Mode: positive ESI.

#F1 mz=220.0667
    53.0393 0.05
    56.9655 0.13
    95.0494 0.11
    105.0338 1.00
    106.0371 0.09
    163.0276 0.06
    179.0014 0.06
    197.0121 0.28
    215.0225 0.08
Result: No annotation. Elutes at 6.0 min.

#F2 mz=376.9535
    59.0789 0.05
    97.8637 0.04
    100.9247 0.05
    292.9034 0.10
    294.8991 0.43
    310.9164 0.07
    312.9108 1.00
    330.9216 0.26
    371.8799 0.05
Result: Reads as inorganic or metal-containing ion. Elutes at 3.0 min.

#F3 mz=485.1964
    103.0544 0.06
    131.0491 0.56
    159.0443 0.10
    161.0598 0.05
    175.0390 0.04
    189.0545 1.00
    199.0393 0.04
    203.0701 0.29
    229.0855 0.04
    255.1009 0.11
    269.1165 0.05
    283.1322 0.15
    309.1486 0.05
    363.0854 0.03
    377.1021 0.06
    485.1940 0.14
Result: Ion C30H29O6+, likely [M+H]+ of C30H28O6; structure open. Likely class: Coumarins and derivatives. Elutes at 6.8 min.
Structure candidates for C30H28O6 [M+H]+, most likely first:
7% Thamnosin, COc1cc2oc(=O)ccc2cc1C=CC1(C)CCC(C)=CC1c1cc2ccc(=O)oc2cc1OC
4% C=C(C)C1C(c2c(OC)ccc3ccc(=O)oc23)C=C(C)CC1c1c(OC)ccc2ccc(=O)oc12
4% COc1ccc2ccc(=O)oc2c1C=CC1(C)CCC(C)=CC1c1c(OC)ccc2ccc(=O)oc12
85% not listed

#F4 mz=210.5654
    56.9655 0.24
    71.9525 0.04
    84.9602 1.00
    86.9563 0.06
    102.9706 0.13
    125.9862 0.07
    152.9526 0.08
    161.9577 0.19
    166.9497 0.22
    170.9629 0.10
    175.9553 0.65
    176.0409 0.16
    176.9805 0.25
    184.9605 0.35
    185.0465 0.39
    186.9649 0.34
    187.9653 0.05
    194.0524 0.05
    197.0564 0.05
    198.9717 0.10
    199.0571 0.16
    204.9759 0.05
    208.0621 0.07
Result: Reads as inorganic or metal-containing ion. Elutes at 5.6 min.

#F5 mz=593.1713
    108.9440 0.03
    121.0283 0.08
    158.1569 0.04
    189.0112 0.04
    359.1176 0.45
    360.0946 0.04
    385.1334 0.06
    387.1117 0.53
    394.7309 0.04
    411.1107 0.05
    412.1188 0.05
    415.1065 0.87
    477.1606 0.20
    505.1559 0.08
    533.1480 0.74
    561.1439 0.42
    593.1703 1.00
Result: Tentative composition C37H25N2O6+. Elutes at 6.0 min.

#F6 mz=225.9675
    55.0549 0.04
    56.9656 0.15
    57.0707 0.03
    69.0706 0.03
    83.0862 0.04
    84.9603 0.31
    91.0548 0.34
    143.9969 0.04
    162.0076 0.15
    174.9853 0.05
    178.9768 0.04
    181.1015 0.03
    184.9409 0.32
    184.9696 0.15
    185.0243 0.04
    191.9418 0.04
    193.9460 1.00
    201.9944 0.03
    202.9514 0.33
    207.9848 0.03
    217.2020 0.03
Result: Reads as inorganic or metal-containing ion. Elutes at 5.2 min.

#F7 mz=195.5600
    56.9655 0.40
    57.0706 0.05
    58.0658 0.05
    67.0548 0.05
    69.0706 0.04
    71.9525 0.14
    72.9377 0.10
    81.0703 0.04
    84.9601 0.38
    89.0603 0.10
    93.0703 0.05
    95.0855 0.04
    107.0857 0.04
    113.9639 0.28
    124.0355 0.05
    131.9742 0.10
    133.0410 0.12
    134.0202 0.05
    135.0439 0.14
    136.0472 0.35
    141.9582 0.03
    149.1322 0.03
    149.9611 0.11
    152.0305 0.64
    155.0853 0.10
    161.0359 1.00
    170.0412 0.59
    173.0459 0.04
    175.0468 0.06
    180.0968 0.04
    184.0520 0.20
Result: No confident match or formula. Elutes at 5.4 min.

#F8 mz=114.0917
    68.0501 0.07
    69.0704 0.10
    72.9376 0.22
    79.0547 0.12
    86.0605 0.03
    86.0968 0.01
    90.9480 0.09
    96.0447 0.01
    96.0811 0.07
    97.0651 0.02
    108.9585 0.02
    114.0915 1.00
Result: Neutral losses: H2O to 96.0811, H2O + NH3 to 79.0547, CH3NO to 69.0704, C2H6O to 68.0501. Ion C6H12NO+, likely [M+H]+ of C6H11NO; structure open. Elutes at 3.5 min.
Structure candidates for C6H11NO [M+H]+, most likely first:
43% Caprolactam, OC1=NCCCCC1
3% cyclopentanecarboxamide, NC(=O)C1CCCC1
3% 2-hydroxyhexanenitrile, CCCCC(O)C#N
51% not listed

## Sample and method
MS platform: Q Exactive Plus
Run details: material: backyard soil; state: FL; extract: methanol/dichloromethane/ethyl acetate/acetonitrile 1:1:1:1; setting: city: St. Petersburg; method: C18 reverse phase, positive mode, Q Exactive Plus
Study: Universtiy of Oklahoma USA soils 2019
